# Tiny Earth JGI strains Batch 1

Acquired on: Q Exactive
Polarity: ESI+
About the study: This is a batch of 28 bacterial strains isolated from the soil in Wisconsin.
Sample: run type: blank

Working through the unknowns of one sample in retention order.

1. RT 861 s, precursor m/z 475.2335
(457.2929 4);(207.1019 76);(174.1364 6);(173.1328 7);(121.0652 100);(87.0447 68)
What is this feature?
Ion formula probably C26H35O8+.
Ranked candidates for C26H34O8 [M+H]+: Cc1cc(CCC(=O)OCCOCCOCCOC(=O)CCc2ccc(O)c(C)c2)ccc1O: 0.22; COc1ccc(CCC(=O)OCCOCCOCCOC(=O)CCc2ccc(OC)cc2)cc1 (in silico): 0.05; not listed: 0.73

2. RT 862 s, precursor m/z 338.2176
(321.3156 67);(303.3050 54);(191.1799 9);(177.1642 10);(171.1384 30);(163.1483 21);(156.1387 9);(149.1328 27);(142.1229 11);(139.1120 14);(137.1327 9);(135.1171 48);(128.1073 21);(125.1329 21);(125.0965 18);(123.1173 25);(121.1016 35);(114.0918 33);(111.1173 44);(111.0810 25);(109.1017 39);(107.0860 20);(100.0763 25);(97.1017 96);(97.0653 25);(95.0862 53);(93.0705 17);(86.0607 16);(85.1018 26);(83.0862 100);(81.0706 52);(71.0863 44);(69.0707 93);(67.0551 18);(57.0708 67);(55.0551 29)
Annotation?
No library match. Tentative formulas, best first: C15H32NO7+ (85% of fragment height). Small ions: 97.1017 C7H13+, 95.0862 C7H11+, 83.0862 C6H11+, 69.0707 C5H9+, 57.0708 C4H9+.

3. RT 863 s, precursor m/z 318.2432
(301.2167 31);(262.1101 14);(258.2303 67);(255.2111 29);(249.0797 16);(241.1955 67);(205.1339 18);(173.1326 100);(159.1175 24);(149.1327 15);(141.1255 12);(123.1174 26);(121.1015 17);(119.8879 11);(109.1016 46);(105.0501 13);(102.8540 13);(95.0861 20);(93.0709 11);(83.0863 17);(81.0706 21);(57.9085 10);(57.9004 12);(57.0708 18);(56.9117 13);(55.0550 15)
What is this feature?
Likely dehydroabietic acid, CC(C)c1ccc2c(c1)CCC1C(C)(C(=O)O)CCCC21C or a close isomer (C20H28O2, [M+NH4]+).
Ranked candidates for C20H28O2 [M+NH4]+: dehydroabietic acid, CC(C)c1ccc2c(c1)CCC1C(C)(C(=O)O)CCCC21C: 0.17; CC(C)c1ccc2c(c1)CCC1C(C)(OC=O)CCCC21C: 0.05; C=CC1(C)c2ccc(C(C)C)cc2CCC1C(C)(C)C(=O)O: 0.04; not listed: 0.74

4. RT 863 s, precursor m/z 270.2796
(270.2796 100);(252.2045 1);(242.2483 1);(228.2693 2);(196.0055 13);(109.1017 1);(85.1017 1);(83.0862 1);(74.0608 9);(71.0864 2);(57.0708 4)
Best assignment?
Ion C17H36NO+, likely [M+H]+ of C17H35NO; structure open.

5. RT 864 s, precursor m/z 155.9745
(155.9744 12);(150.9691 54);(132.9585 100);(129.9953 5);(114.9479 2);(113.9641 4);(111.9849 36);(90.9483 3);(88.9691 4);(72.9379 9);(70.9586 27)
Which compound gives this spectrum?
Likely inorganic or metal-containing ion.

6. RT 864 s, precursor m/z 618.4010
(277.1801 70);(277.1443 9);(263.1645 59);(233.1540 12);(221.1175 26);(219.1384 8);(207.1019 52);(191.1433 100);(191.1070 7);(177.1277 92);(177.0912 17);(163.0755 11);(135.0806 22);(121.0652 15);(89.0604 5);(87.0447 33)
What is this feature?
Ion C35H56NO8+, likely [M+NH4]+ of C35H52O8; structure open. Likely class: Benzene and substituted derivatives.
Ranked candidates for C35H52O8 [M+NH4]+: COc1c(C)cc(CCC(=O)OCCOCCOCCOC(=O)CCc2cc(C)c(O)c(C(C)(C)C)c2)cc1C(C)(C)C: 0.06; CCC(C)(C)c1cc(CCC(=O)OCCOCCOCCOC(=O)CCc2cc(C)c(O)c(C(C)(C)C)c2)cc(C)c1O (in silico): 0.05; Cc1cc(CCC(=O)OCCOCCOCCOC(=O)CCc2cc(C(C)(C)C)c(O)c(C)c2C)cc(C(C)(C)C)c1O (in silico): 0.03; not listed: 0.86

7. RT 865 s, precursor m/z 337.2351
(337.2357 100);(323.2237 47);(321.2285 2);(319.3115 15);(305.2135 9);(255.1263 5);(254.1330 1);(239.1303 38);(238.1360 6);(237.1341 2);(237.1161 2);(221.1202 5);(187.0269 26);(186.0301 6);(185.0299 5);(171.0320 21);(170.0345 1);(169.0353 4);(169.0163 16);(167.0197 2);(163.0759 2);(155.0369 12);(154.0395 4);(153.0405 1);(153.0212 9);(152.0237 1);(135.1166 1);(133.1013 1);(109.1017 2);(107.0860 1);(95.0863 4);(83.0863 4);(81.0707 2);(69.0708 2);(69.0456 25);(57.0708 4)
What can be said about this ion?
Ion formula probably C18H34NaO4+. This spectrum alone may not be enough to confirm it. Much of the strong signal is not assigned to this ion.

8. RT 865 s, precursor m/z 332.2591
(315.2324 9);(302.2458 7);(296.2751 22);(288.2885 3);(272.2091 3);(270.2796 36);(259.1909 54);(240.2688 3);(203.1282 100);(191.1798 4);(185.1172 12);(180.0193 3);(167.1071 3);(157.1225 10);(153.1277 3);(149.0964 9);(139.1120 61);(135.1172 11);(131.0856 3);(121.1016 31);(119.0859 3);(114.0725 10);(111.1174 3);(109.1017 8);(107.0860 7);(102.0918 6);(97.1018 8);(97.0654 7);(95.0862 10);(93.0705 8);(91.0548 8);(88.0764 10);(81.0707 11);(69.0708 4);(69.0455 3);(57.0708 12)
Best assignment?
Ion formula C21H34NO2+; adduct and structure open. This scan alone may not settle the call.
